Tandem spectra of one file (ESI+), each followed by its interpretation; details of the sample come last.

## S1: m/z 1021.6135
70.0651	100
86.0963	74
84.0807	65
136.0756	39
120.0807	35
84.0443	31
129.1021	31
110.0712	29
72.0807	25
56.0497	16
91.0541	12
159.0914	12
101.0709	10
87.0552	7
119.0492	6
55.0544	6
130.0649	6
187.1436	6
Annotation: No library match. Formula: undetermined. Fragments with one fitting formula: 159.0914 C10H11N2+, 136.0756 C8H10NO+, 130.0649 C9H8N+, 110.0712 C5H8N3+, 101.0709 C4H9N2O+, 91.0541 C7H7+, 87.0552 C3H7N2O+, 86.0963 C5H12N+, 84.0807 C5H10N+, 84.0443 C4H6NO+, 72.0807 C4H10N+, 70.0651 C4H8N+, 56.0497 C3H6N+, 55.0544 C4H7+. Retention time: 299 s.

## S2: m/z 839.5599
70.0651	100 <C4H8N+>
86.0963	85 <C5H12N+>
84.0807	57 <C5H10N+>
136.0756	42 <C8H10NO+>
120.0807	41
84.0443	39 <C4H6NO+>
72.0807	30 <C4H10N+>
129.1021	28
110.0712	27 <C5H8N3+>
56.0497	20 <C3H6N+>
159.0915	14 <C10H11N2+>
91.0542	13 <C7H7+>
87.0552	11 <C3H7N2O+>
101.0709	10 <C4H9N2O+>
74.0600	8 <C3H8NO+>
55.0545	8 <C4H7+>
119.0490	8 <C8H7O+>
132.0807	7 <C9H10N+>
Annotation: Best ion formula, uncertain: C41H75N8O10+. This scan alone may not settle the call. Confidence 0.70. Retention time: 299 s.

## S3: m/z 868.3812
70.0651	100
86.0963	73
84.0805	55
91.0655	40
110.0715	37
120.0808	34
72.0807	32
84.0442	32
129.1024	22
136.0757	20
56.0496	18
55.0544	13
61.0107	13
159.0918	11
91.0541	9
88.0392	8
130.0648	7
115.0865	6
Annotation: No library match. Formula: undetermined. Fragments with one fitting formula: 159.0918 C10H11N2+, 136.0757 C8H10NO+, 130.0648 C9H8N+, 115.0865 C5H11N2O+, 91.0541 C7H7+, 88.0392 C3H6NO2+, 86.0963 C5H12N+, 84.0805 C5H10N+, 84.0442 C4H6NO+, 72.0807 C4H10N+, 70.0651 C4H8N+, 56.0496 C3H6N+, 55.0544 C4H7+. Retention time: 301 s.

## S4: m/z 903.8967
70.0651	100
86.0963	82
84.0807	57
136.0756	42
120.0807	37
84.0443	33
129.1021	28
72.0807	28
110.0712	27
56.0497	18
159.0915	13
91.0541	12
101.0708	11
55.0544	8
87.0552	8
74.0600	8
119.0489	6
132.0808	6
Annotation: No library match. Formula: undetermined. Fragments with one fitting formula: 159.0915 C10H11N2+, 136.0756 C8H10NO+, 132.0808 C9H10N+, 110.0712 C5H8N3+, 101.0708 C4H9N2O+, 91.0541 C7H7+, 87.0552 C3H7N2O+, 86.0963 C5H12N+, 84.0807 C5H10N+, 84.0443 C4H6NO+, 74.0600 C3H8NO+, 72.0807 C4H10N+, 70.0651 C4H8N+, 56.0497 C3H6N+, 55.0544 C4H7+. Retention time: 302 s.

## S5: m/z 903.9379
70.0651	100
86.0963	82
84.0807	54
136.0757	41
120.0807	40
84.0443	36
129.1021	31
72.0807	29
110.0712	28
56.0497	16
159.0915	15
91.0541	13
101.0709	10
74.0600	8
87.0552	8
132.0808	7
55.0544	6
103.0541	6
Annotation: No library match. Formula: undetermined. Fragments with one fitting formula: 159.0915 C10H11N2+, 136.0757 C8H10NO+, 132.0808 C9H10N+, 110.0712 C5H8N3+, 103.0541 C8H7+, 101.0709 C4H9N2O+, 91.0541 C7H7+, 87.0552 C3H7N2O+, 86.0963 C5H12N+, 84.0807 C5H10N+, 84.0443 C4H6NO+, 74.0600 C3H8NO+, 72.0807 C4H10N+, 70.0651 C4H8N+, 56.0497 C3H6N+, 55.0544 C4H7+. Retention time: 303 s.

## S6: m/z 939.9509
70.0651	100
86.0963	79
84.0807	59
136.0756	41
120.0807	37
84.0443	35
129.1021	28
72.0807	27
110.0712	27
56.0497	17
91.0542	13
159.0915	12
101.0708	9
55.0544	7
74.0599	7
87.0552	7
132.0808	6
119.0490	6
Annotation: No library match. Formula: undetermined. Fragments with one fitting formula: 159.0915 C10H11N2+, 136.0756 C8H10NO+, 132.0808 C9H10N+, 110.0712 C5H8N3+, 101.0708 C4H9N2O+, 91.0542 C7H7+, 87.0552 C3H7N2O+, 86.0963 C5H12N+, 84.0807 C5H10N+, 84.0443 C4H6NO+, 74.0599 C3H8NO+, 72.0807 C4H10N+, 70.0651 C4H8N+, 56.0497 C3H6N+, 55.0544 C4H7+. Retention time: 303 s.

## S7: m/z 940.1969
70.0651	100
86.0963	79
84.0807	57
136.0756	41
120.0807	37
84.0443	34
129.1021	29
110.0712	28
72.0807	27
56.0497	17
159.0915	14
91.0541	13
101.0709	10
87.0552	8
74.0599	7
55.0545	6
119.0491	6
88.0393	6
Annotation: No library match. Formula: undetermined. Fragments with one fitting formula: 159.0915 C10H11N2+, 136.0756 C8H10NO+, 110.0712 C5H8N3+, 101.0709 C4H9N2O+, 91.0541 C7H7+, 88.0393 C3H6NO2+, 87.0552 C3H7N2O+, 86.0963 C5H12N+, 84.0807 C5H10N+, 84.0443 C4H6NO+, 74.0599 C3H8NO+, 72.0807 C4H10N+, 70.0651 C4H8N+, 56.0497 C3H6N+, 55.0545 C4H7+. Retention time: 304 s.

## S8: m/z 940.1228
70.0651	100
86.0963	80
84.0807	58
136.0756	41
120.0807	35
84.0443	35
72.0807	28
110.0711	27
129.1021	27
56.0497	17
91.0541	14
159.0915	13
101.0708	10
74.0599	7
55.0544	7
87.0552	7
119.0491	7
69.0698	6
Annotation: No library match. Formula: undetermined. Fragments with one fitting formula: 159.0915 C10H11N2+, 136.0756 C8H10NO+, 110.0711 C5H8N3+, 101.0708 C4H9N2O+, 91.0541 C7H7+, 87.0552 C3H7N2O+, 86.0963 C5H12N+, 84.0807 C5H10N+, 84.0443 C4H6NO+, 74.0599 C3H8NO+, 72.0807 C4H10N+, 70.0651 C4H8N+, 69.0698 C5H9+, 56.0497 C3H6N+, 55.0544 C4H7+. Retention time: 305 s.

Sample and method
Source: Mus musculus
MS platform: Q Exactive
Study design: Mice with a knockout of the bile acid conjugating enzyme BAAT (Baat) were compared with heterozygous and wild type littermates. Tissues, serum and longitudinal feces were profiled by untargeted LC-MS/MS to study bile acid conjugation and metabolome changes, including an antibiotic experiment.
Sample metadata: material: liver; genotype: wild type; extract: 70% methanol
Title: BAAT knockout mouse metabolome
MassIVE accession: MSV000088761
